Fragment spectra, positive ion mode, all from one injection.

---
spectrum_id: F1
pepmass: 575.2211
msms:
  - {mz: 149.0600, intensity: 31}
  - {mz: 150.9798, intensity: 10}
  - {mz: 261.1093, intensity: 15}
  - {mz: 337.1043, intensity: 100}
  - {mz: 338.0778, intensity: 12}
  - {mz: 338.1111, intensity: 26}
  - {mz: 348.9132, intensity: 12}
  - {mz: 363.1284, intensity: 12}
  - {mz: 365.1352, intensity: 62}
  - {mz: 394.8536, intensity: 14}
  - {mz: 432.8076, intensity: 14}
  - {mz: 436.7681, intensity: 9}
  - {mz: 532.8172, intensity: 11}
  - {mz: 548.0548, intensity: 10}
Tentative formulas, best first: C26H36N2NaO11+ (score 0.13, explains 48%). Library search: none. Retention time: 11.7 min.

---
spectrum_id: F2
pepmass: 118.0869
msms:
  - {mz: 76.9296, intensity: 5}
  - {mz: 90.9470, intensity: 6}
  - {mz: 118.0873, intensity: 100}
Tentative composition C5H12NO2+. Retention time: 11.7 min.

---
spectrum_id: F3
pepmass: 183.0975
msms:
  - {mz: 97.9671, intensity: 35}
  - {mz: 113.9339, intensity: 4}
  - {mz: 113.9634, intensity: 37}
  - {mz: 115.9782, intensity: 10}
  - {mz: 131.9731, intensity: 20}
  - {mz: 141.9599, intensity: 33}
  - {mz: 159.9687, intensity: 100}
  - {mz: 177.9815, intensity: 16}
Likely inorganic or metal-containing ion. Estimated probability 0.80. Retention time: 11.6 min.

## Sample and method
Species: Homo sapiens
Mass spectrometer: maXis
Sample metadata: material: feces
Project: Danone fermentation study
